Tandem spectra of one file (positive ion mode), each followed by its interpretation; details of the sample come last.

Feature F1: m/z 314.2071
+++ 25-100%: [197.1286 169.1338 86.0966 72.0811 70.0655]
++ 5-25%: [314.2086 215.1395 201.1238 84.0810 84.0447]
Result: Tentatively Pro-Val-Val, CC(C)C(NC(=O)C(NC(=O)C1CCCN1)C(C)C)C(=O)O or a related isomer (C15H27N3O4, [M+H]+). Eluted at 0.7 min.
Peak formulas, by exact mass: 70.0655 C4H8N+ | 72.0811 C4H10N+ | 84.0447 C4H6NO+ | 84.0810 C5H10N+ | 86.0966 C5H12N+ | 169.1338 C9H17N2O+ | 197.1286 C10H17N2O2+ | 201.1238 C9H17N2O3+ | 215.1395 C10H19N2O3+ | 314.2086 C15H28N3O4+ precursor
Possible structures for C15H27N3O4 [M+H]+ (probability): Pro-Val-Val, CC(C)C(NC(=O)C(NC(=O)C1CCCN1)C(C)C)C(=O)O, p=61% | none of these, p=39%

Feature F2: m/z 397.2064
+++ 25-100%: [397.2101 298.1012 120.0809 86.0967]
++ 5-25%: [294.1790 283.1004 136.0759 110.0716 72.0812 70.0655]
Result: Fragments with one fitting formula: 136.0759 C8H10NO+, 120.0809 C8H10N+, 110.0716 C5H8N3+, 86.0967 C5H12N+, 72.0812 C4H10N+, 70.0655 C4H8N+. Often a marker: 136.0759 (tyrosine immonium), 120.0809 (phenylalanine immonium), 110.0716 (histidine immonium); isomers are possible. No confident formula. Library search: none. Eluted at 0.7 min.

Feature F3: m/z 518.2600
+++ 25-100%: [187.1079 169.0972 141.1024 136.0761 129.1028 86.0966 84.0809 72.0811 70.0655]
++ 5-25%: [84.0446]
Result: Fragments with one fitting formula: 169.0972 C8H13N2O2+, 141.1024 C7H13N2O+, 136.0761 C8H10NO+, 86.0966 C5H12N+, 84.0809 C5H10N+, 84.0446 C4H6NO+, 72.0811 C4H10N+, 70.0655 C4H8N+. Often a marker: 136.0761 (tyrosine immonium), 86.0966 (leucine or isoleucine immonium), 84.0809 (lysine or pipecolate immonium); isomers are possible. No confident formula. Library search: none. Eluted at 0.7 min.

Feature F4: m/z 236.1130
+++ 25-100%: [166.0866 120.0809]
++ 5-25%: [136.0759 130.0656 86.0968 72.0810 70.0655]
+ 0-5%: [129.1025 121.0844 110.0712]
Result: Composition C9H18NO6+; not identified further. A better scan would help confirm this. Eluted at 0.7 min.

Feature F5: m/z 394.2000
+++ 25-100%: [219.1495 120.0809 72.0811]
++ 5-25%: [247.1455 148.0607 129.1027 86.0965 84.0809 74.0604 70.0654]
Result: Fragments with one fitting formula: 148.0607 C5H10NO4+, 120.0809 C8H10N+, 86.0965 C5H12N+, 84.0809 C5H10N+, 74.0604 C3H8NO+, 72.0811 C4H10N+, 70.0654 C4H8N+. Often a marker: 120.0809 (phenylalanine immonium), 84.0809 (lysine or pipecolate immonium), 70.0654 (proline immonium); isomers are possible. Tentative formulas, best first: C16H32N3O6S+ (94% of fragment height). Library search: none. Eluted at 0.7 min.

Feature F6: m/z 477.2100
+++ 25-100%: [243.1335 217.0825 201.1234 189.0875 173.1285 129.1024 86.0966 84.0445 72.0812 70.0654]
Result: Likely formula C18H32N6O7S ([M+H]+, ion C18H33N6O7S+). A better scan would help confirm this. Eluted at 0.7 min.
Peak formulas, by exact mass: 70.0654 C4H8N+ | 72.0812 C4H10N+ | 84.0445 C4H6NO+ | 86.0966 C5H12N+ | 173.1285 C8H17N2O2+ | 189.0875 C7H13N2O4+ | 201.1234 C9H17N2O3+ | 217.0825 C8H13N2O5+ | 243.1335 C11H19N2O4+
Possible structures for C18H32N6O7S [M+H]+ (probability): CSCCC(NC(C)=O)C(=O)NC(CCC(=O)O)C(=O)NC(CCCNC(=N)N)C(=O)O (in silico), p=14% | none of these, p=86%

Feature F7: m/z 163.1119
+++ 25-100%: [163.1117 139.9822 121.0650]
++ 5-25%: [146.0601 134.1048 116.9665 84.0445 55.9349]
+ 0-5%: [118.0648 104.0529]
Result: Likely formula C11H14O ([M+H]+, ion C11H15O+). Eluted at 0.7 min.
Peak formulas, by exact mass: 121.0650 C8H9O+ | 163.1117 C11H15O+ precursor
Possible structures for C11H14O [M+H]+ (probability): 4'-Isopropylacetophenone, CC(=O)c1ccc(C(C)C)cc1, p=44% | none of these, p=56%

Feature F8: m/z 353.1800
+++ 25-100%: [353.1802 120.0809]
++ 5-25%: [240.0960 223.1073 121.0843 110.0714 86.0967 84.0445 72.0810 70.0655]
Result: Likely formula C14H26N4O5 ([M+Na]+, ion C14H26N4NaO5+). This ion alone may not settle the call. Eluted at 0.7 min.
Peak formulas, by exact mass: 70.0655 C4H8N+ | 72.0810 C4H10N+ | 84.0445 C4H6NO+ | 86.0967 C5H12N+ | 110.0714 C5H8N3+ | 120.0809 C8H10N+ | 223.1073 C11H15N2O3+ | 240.0960 C8H15N3NaO4+ | 353.1802 C14H26N4NaO5+ precursor

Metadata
Species: Mus musculus
Instrument: Q Exactive
Run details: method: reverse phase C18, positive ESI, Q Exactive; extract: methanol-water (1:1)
Title: ABX 3D Mouse Plates 1-16
Tags: 3DMouse
Accession: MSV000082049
